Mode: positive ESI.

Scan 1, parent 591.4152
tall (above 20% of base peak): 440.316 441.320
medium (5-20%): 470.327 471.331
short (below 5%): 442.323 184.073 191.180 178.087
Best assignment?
Tentative formulas, best first: C37H55N2O4+, score 0.08. tR 11.4 min.

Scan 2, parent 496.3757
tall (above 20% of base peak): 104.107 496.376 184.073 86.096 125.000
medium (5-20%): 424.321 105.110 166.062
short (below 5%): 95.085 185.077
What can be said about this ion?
Likely the lipid LPC O-17:0 (C25H54NO6P, [M+H]+). tR 11.4 min.
Peaks: m/z 496.376 C25H55NO6P+ (precursor); m/z 424.321 C21H47NO5P+ (loss of C4H8O); m/z 184.073 C5H15NO4P+; m/z 166.062 C5H13NO3P+; m/z 125.000 C2H6O4P+; m/z 104.107 C5H14NO+; m/z 86.096 C5H12N+

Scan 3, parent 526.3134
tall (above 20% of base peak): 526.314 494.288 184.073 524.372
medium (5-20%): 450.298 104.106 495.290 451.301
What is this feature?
Precursor loses CH4O to 494.288. Small ions: 104.106 C5H14NO+. Possible markers: 104.106 (choline). tR 11.4 min.

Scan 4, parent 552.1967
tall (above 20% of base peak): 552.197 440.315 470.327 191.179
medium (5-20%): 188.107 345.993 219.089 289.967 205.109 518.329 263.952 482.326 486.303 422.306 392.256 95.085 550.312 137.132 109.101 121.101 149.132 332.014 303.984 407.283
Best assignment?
Small ions: 149.132 C11H17+, 121.101 C9H13+, 109.101 C8H13+, 95.085 C7H11+. tR 11.5 min.

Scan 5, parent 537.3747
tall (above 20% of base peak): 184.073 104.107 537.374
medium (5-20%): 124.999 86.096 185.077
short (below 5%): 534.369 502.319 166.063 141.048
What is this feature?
Likely the lipid LPC 19:1 (C27H54NO7P, [M+H]+). What was isolated is the M+1 isotope of that ion. tR 11.5 min.

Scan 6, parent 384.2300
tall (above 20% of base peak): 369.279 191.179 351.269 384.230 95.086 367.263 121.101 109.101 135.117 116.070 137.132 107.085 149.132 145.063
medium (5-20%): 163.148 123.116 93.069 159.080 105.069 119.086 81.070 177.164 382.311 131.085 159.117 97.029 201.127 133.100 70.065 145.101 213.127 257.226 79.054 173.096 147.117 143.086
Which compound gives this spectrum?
Small ions: 163.148 C12H19+, 159.117 C12H15+, 147.117 C11H15+, 145.101 C11H13+, 143.086 C11H11+, 137.132 C10H17+, 135.117 C10H15+, 131.085 C10H11+, 121.101 C9H13+, 119.086 C9H11+, 116.070 C5H10NO2+, 109.101 C8H13+, 107.085 C8H11+, 97.029 C5H5O2+, 95.086 C7H11+, 81.070 C6H9+, 79.054 C6H7+, 70.065 C4H8N+. tR 11.5 min.

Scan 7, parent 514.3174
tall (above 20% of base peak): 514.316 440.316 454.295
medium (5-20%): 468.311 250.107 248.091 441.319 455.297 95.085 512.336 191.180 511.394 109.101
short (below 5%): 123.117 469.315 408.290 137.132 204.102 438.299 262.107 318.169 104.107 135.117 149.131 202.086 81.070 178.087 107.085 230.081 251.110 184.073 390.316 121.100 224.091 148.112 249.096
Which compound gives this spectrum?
Ion formula probably C30H44NO6+. Another ion of the same compound would help confirm this. tR 11.7 min.
Peaks: m/z 514.316 C30H44NO6+ (precursor); m/z 468.311 C29H42NO4+ (loss of CH2O2); m/z 454.295 C28H40NO4+ (loss of C2H4O2); m/z 440.316 C28H42NO3+ (loss of C2H2O3); m/z 438.299 C28H40NO3+ (loss of C2H4O3); m/z 408.290 C27H38NO2+; m/z 390.316 C28H40N+; m/z 318.169 C18H24NO4+; m/z 262.107 C14H16NO4+; m/z 250.107 C13H16NO4+; m/z 248.091 C13H14NO4+; m/z 230.081 C13H12NO3+; m/z 224.091 C11H14NO4+; m/z 204.102 C12H14NO2+; m/z 202.086 C12H12NO2+; m/z 178.087 C10H12NO2+; m/z 149.131 C11H17+; m/z 148.112 C10H14N+; m/z 137.132 C10H17+; m/z 135.117 C10H15+; m/z 123.117 C9H15+; m/z 121.100 C9H13+; m/z 109.101 C8H13+; m/z 107.085 C8H11+; m/z 104.107 C5H14NO+; m/z 95.085 C7H11+; m/z 81.070 C6H9+

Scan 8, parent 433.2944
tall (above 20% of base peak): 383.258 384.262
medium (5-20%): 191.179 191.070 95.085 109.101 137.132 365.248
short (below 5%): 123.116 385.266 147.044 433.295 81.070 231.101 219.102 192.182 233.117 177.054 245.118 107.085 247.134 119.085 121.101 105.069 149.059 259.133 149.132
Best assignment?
Ion C26H41O5+, likely [M+H]+ of C26H40O5; structure open. tR 11.8 min.
Peaks: m/z 433.295 C26H41O5+ (precursor); m/z 383.258 C25H35O3+ (loss of CH6O2); m/z 365.248 C25H33O2+ (loss of CH8O3); m/z 191.070 C11H11O3+; m/z 137.132 C10H17+; m/z 123.116 C9H15+; m/z 109.101 C8H13+; m/z 95.085 C7H11+

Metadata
Sample origin: Hyrtios (sponge)
Study design: Marine sponges of many genera from several tropical locations were profiled by LC-MS/MS to study bromotyrosine alkaloids and their link to the microbiome. The design is observational, comparing sponge genera, with technical replicate injections per specimen.
Sample metadata: extract: dichloromethane-methanol (1:1); method: C18 reversed phase, positive ESI, Bruker ImpactII Qq-TOF; material: frozen sponge tissue; setting: Solomon Islands
Data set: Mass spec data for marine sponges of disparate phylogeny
Tags: Marine sponge, Natural products
